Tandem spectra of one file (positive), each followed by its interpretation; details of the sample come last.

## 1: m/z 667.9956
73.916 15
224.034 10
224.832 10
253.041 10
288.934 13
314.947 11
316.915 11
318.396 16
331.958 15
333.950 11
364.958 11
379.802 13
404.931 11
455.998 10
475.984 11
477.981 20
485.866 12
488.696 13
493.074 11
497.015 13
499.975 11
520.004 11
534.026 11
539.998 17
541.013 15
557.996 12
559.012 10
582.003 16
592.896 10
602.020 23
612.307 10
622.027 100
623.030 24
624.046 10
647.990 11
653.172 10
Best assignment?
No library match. No formula scored well. Precursor loses HF to 647.990. RT 1.8 min.

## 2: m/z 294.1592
48.028 9
56.951 8
94.041 7
97.988 8
103.115 8
107.084 11
107.103 7
111.062 8
115.959 17
121.104 7
128.062 8
133.063 8
137.041 20
143.073 9
144.079 8 C10H10N+
147.958 7
150.066 8 C7H8N3O+
153.022 14
161.089 8
167.092 7
170.095 100 C12H12N+
171.100 10
179.003 7
182.097 18 C13H12N+
183.988 8
184.111 70 C13H14N+
184.143 8
185.115 29
186.118 7
197.044 11
198.085 7
212.106 20 C14H14NO+ loss of C4H6N2
232.100 8
237.107 12
239.086 8
294.160 30 C18H20N3O+ (precursor)
Annotation?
Tentatively ondansetron, Cc1nccn1CC1CCc2c(c3ccccc3n2C)C1=O (C18H19N3O, [M+H]+). Estimated probability 0.56. RT 2.8 min.
Ranked candidates for C18H19N3O [M+H]+: ondansetron, Cc1nccn1CC1CCc2c(c3ccccc3n2C)C1=O: 56%; Cc1cn(CC2CCc3c(c4ccccc4n3C)C2=O)cn1: 4%; something else: 40%

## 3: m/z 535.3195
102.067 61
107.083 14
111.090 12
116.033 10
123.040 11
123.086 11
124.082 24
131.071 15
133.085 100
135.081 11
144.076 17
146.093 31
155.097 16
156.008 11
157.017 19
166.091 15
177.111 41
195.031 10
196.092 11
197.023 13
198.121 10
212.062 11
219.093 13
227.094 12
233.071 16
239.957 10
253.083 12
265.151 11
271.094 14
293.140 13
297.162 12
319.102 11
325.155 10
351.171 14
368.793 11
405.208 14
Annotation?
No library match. No formula scored well. Small ions: 144.076 C5H10N3O2+, 135.081 C9H11O+, 116.033 C4H6NO3+. RT 3.0 min.

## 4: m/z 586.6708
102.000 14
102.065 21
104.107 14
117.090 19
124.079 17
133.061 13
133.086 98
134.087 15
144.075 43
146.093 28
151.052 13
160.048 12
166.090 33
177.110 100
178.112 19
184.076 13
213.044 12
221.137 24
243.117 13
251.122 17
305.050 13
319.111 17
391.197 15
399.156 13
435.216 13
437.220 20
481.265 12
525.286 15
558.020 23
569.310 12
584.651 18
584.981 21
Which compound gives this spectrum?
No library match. No formula scored well. Small ions: 144.075 C5H10N3O2+, 104.107 C5H14NO+. RT 3.0 min.

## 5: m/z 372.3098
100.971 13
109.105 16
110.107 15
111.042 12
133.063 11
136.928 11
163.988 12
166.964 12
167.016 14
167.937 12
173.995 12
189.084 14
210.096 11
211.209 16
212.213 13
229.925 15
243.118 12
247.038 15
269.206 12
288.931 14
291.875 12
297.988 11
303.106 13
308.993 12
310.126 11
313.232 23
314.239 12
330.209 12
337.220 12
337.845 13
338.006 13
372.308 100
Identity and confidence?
Tentative composition C21H42NO4+. Some main peaks are unassigned, so the spectrum may be mixed. RT 5.6 min.

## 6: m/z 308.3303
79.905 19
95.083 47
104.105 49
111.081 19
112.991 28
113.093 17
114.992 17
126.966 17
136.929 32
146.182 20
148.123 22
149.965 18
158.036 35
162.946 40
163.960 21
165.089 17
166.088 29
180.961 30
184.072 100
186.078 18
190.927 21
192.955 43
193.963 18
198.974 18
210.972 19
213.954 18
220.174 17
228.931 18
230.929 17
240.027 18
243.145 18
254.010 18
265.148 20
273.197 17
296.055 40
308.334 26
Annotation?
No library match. No formula scored well. Small ions: 104.105 C5H14NO+. Often a marker: 104.105 (choline); isomers are possible. RT 5.9 min.

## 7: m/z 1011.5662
103.037 6
184.073 4
203.179 4 C15H23+
216.065 2
244.057 2
265.254 2
269.224 4
330.277 4 C22H36NO+
339.288 100 C21H39O3+
340.292 24
341.295 6
365.266 5
387.288 4
388.292 4
389.267 61
390.273 21
391.275 3
480.310 14
481.308 6
530.286 14
531.290 5
532.287 3
Annotation?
Tentative composition C48H89N2O16P2+. This ion alone may not settle the call. Estimated probability 0.70. RT 6.0 min.

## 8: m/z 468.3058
95.083 11
106.004 13
109.102 13 C8H13+
123.114 10
159.087 10
163.118 12
173.021 10 C3H10O6P+
176.938 9
179.103 10
184.071 20
195.136 12 C12H19O2+
196.015 12
199.068 11
200.116 9
200.794 10
201.112 11 C10H17O4+
204.063 14
226.062 12 C10H13NO3P+
229.160 9 C16H21O+
237.111 13 C13H17O4+
241.089 10
255.133 10 C10H24O5P+
282.123 11
291.152 12
296.294 27 C19H38NO+
297.294 19
311.181 10
321.213 11
327.286 100 C20H39O3+
328.293 17
329.147 10
337.907 9
346.141 12
367.066 11
379.311 11
408.259 10
What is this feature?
Tentative composition C22H47NO7P+. A better scan would help confirm this. Estimated probability 0.89. RT 6.2 min.

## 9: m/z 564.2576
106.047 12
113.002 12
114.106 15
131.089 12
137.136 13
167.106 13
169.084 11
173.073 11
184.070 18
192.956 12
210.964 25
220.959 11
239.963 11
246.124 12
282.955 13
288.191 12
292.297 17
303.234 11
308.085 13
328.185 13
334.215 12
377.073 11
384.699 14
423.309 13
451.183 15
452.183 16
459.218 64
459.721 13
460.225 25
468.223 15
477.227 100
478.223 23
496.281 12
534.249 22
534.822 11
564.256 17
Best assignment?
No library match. No formula scored well. Precursor loses CH2O to 534.249. RT 6.6 min.

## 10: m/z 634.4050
95.085 11 C7H11+
109.103 18
129.090 9 C7H13O2+
131.985 10 C3H3NO3P+
137.129 13
140.066 12
150.133 10
155.105 15 C9H15O2+
163.113 10
164.074 10
167.144 11
184.072 56
217.164 10
225.002 9
225.110 11
229.141 15
238.948 10
264.276 11
265.256 15
330.993 10
335.128 16
351.253 9 C21H35O4+
387.962 9
391.175 11
406.774 11
415.172 10
420.968 9
424.257 10
464.318 10
481.147 9
493.386 100 C30H53O5+
494.391 40
511.136 10
540.265 9
604.586 9
616.395 10 C32H59NO8P+ loss of H2O
Which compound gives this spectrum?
Tentative composition C32H61NO9P+. Likely class: Glycerophospholipids. Estimated probability 0.90. RT 7.7 min.

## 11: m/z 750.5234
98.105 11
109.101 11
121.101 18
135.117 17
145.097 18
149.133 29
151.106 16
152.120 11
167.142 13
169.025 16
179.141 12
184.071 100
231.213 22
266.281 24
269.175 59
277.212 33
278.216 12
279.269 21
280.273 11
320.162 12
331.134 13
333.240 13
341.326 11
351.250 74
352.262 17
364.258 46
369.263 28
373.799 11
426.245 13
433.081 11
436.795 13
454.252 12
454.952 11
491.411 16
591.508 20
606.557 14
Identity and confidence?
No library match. No formula scored well. Small ions: 151.106 C5H15N2O3+, 149.133 C11H17+, 135.117 C10H15+, 121.101 C9H13+, 109.101 C8H13+. RT 7.7 min.

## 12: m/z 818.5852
91.064 4
111.117 4
124.998 4 C2H6O4P+
137.130 7
148.123 4
149.132 5 C11H17+
153.126 4
154.134 3
167.141 4
168.171 4
171.112 4
184.072 100
185.076 14
189.135 5
206.173 4
211.242 4 C15H31+
262.249 3
265.251 6 C18H33O+
289.184 4
334.957 4
365.267 7 C22H37O4+
369.332 10 C23H45O3+
439.233 5
439.349 4
449.294 3
459.802 4
463.180 4
490.184 3
502.072 3
537.409 4 C32H58O4P+
631.559 6
631.607 5
633.580 24 C41H77O4+
634.579 17
635.595 6 C41H79O4+
643.173 5
Annotation?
Likely formula C44H84NO10P ([M+H]+, ion C44H85NO10P+). Likely class: Glycerophospholipids. Estimated probability 0.83. RT 8.5 min.

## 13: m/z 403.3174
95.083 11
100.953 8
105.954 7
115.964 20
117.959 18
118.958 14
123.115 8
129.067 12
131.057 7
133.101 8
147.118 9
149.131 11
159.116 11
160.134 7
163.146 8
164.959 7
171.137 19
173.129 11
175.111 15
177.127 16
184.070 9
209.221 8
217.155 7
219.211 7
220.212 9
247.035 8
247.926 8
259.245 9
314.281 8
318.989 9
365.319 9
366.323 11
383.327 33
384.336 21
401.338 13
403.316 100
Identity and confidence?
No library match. No formula scored well. Small ions: 160.134 C8H18NO2+, 133.101 C10H13+. RT 9.0 min.

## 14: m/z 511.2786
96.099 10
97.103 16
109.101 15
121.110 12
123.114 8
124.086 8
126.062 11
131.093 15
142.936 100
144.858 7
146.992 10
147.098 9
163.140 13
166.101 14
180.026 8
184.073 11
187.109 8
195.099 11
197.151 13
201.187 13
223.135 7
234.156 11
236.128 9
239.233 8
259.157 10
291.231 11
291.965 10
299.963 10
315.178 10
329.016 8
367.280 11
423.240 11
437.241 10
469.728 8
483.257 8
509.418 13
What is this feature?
Tentative composition C25H45NaO7P+. This ion alone may not settle the call. Some main peaks are unassigned, so the spectrum may be mixed. RT 9.2 min.

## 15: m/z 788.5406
184.073 100
185.075 6
265.247 3
339.285 4
605.547 21 C39H73O4+
606.550 7
647.594 4
648.600 3
788.542 12 C42H79NO10P+ (precursor)
What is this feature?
A weak lead: PS 36:2, C42H78NO10P, [M+H]+. Estimated probability 0.56. RT 9.6 min.

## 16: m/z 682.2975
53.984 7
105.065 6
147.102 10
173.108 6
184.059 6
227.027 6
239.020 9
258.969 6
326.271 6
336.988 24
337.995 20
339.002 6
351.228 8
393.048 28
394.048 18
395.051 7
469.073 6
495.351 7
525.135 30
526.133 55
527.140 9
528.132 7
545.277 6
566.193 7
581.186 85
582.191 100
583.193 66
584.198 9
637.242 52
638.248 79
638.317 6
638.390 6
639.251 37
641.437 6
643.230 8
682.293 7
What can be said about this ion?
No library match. No formula scored well. Precursor loses C2H7N to 637.242. Small ions: 105.065 C3H9N2O2+. RT 9.7 min.

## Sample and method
Organism: Homo sapiens
MS platform: maXis
Preparation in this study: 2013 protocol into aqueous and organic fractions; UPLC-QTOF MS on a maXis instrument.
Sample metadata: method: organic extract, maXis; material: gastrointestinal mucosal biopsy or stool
Dataset: Human dataset
MassIVE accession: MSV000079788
